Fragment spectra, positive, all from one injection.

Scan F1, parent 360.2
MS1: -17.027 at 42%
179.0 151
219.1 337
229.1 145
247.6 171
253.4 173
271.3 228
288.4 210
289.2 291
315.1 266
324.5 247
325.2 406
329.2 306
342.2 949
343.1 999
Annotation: Best ion formula, uncertain: C18H34NO6+. The call may need more than this one scan. tR 57.6 min. CE 35.

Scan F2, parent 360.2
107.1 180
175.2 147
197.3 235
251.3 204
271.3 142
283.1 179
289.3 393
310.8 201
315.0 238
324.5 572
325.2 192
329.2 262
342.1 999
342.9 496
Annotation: Best ion formula, uncertain: C18H34NO6+. The call may need more than this one scan. The spectrum may be mixed. tR 58.4 min. CE 35.

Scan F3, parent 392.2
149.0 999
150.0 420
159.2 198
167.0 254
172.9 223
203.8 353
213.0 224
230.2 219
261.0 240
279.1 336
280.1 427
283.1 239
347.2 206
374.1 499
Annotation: Best ion formula, uncertain: C18H34NO8+. The call may need more than this one scan. The spectrum may be mixed. tR 58.0 min. CE 35.

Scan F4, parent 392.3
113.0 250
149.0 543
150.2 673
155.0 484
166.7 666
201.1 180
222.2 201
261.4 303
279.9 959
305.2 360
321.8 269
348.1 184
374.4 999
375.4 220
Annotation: Best ion formula, uncertain: C22H38N3O3+. The call may need more than this one scan. The spectrum may be mixed. tR 59.5 min. CE 35.

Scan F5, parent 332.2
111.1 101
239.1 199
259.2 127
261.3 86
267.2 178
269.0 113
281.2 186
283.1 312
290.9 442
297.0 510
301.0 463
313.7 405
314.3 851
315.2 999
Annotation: Best ion formula, uncertain: C16H30NO6+. The call may need more than this one scan. tR 58.7 min. CE 35.

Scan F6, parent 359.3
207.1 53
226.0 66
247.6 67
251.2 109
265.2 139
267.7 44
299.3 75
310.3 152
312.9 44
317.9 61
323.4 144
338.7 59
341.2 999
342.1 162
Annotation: Best ion formula, uncertain: C23H35O3+. The call may need more than this one scan. The spectrum may be mixed. tR 59.1 min. CE 35.

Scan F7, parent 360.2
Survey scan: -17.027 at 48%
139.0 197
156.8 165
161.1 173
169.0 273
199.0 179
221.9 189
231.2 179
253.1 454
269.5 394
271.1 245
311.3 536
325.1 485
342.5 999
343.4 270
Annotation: Best ion formula, uncertain: C18H34NO6+. The call may need more than this one scan. tR 57.2 min. CE 35.

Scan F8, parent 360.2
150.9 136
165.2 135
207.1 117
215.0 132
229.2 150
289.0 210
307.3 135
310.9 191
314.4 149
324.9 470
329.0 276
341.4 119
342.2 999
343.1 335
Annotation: Best ion formula, uncertain: C18H34NO6+. The call may need more than this one scan. The spectrum may be mixed. tR 58.9 min. CE 35.

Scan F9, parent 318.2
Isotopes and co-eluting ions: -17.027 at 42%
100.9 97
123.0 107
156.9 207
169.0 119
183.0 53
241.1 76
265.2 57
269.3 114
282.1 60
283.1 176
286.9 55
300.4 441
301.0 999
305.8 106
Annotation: Best ion formula, uncertain: C15H28NO6+. The call may need more than this one scan. tR 58.2 min. CE 35.

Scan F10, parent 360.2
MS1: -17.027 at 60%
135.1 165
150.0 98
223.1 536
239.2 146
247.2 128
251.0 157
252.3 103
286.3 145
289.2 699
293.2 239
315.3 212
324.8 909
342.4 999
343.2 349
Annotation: Best ion formula, uncertain: C18H34NO6+. The call may need more than this one scan. tR 57.9 min. CE 35.

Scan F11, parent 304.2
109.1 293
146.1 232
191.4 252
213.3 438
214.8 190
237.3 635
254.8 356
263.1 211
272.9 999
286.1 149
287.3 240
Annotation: Best ion formula, uncertain: C15H30NO5+. The call may need more than this one scan. tR 56.6 min. CE 35.

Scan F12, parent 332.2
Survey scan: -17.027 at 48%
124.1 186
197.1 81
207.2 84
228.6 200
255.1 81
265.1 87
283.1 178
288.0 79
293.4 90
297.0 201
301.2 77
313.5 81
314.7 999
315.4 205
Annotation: Best ion formula, uncertain: C16H30NO6+. The call may need more than this one scan. tR 57.9 min. CE 35.

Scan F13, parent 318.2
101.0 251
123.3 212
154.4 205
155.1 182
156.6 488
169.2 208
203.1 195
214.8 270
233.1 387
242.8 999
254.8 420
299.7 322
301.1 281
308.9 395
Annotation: Best ion formula, uncertain: C15H28NO6+. The call may need more than this one scan. The spectrum may be mixed. tR 57.4 min. CE 35.

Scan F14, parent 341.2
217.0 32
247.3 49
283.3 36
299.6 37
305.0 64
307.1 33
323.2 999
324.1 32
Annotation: Best ion formula, uncertain: C23H33O2+. The call may need more than this one scan. (p = 0.59) The spectrum may be mixed. tR 59.8 min. CE 35.

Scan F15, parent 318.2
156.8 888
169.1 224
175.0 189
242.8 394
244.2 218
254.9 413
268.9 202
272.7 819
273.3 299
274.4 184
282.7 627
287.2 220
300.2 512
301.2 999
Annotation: Best ion formula, uncertain: C15H28NO6+. The call may need more than this one scan. tR 57.4 min. CE 35.

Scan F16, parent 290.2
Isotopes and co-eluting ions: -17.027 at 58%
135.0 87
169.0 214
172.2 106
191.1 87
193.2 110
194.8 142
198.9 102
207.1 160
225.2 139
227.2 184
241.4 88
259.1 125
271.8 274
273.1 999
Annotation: Best ion formula, uncertain: C14H28NO5+. The call may need more than this one scan. tR 57.4 min. CE 35.

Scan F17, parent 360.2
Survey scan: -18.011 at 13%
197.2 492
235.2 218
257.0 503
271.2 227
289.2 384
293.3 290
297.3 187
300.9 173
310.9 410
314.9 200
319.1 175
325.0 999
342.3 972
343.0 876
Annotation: Best ion formula, uncertain: C18H34NO6+. The call may need more than this one scan. tR 59.8 min. CE 35.

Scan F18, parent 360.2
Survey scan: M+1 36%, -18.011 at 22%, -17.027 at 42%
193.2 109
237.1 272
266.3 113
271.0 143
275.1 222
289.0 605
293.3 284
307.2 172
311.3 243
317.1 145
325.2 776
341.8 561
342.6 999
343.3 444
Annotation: Best ion formula, uncertain: C18H34NO6+. The call may need more than this one scan. tR 59.8 min. CE 35.

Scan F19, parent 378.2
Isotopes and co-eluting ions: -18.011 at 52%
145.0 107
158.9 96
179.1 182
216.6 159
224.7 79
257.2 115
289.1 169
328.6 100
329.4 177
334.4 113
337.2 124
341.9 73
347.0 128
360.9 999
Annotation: Best ion formula, uncertain: C18H36NO7+. The call may need more than this one scan. tR 59.7 min. CE 35.

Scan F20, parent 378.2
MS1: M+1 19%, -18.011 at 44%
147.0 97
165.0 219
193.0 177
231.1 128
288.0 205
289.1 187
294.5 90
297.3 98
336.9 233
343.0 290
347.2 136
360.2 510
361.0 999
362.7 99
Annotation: Best ion formula, uncertain: C18H36NO7+. The call may need more than this one scan. tR 58.1 min. CE 35.

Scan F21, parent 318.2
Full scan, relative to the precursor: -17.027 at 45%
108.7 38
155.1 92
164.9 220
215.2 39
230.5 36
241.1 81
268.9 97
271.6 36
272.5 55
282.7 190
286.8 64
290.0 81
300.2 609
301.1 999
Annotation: Best ion formula, uncertain: C15H28NO6+. The call may need more than this one scan. tR 59.1 min. CE 35.

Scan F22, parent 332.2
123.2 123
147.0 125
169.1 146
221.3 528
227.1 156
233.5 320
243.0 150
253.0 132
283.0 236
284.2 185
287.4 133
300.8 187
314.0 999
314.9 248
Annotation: Best ion formula, uncertain: C16H30NO6+. The call may need more than this one scan. tR 58.1 min. CE 35.

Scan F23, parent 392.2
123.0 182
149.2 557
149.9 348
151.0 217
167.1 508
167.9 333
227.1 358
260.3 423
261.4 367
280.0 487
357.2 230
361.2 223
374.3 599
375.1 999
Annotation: Best ion formula, uncertain: C18H34NO8+. The call may need more than this one scan. The spectrum may be mixed. tR 59.6 min. CE 35.

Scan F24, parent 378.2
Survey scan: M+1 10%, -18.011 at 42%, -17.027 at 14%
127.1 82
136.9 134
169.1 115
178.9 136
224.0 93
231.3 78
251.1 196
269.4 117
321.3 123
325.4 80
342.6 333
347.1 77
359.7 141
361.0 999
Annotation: Best ion formula, uncertain: C18H36NO7+. The call may need more than this one scan. tR 58.0 min. CE 35.

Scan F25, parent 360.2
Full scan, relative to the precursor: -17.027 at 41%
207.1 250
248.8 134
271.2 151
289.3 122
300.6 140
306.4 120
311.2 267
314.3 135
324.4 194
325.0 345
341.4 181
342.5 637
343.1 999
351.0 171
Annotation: Best ion formula, uncertain: C18H34NO6+. The call may need more than this one scan. tR 57.6 min. CE 35.

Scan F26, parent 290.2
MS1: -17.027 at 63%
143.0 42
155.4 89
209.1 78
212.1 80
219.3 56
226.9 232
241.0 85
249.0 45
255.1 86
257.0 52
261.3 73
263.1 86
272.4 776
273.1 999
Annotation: Best ion formula, uncertain: C14H28NO5+. The call may need more than this one scan. tR 57.5 min. CE 35.

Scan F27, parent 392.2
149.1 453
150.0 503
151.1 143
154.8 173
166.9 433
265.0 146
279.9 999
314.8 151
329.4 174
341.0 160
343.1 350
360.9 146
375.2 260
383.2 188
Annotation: Best ion formula, uncertain: C18H34NO8+. The call may need more than this one scan. The spectrum may be mixed. tR 58.4 min. CE 35.

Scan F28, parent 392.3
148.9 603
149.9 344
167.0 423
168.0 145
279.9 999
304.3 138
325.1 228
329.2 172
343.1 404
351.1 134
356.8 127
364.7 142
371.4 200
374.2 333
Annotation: Best ion formula, uncertain: C22H38N3O3+. The call may need more than this one scan. The spectrum may be mixed. tR 59.1 min. CE 35.

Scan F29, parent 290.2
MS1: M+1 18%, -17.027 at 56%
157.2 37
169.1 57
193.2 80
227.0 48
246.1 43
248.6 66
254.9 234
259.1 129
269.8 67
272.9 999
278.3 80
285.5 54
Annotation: Best ion formula, uncertain: C14H28NO5+. The call may need more than this one scan. tR 56.6 min. CE 35.

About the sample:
Mass spectrometer: LTQ-FT (Thermo Fisher Scientific)
Sample metadata: blank injection
Dataset: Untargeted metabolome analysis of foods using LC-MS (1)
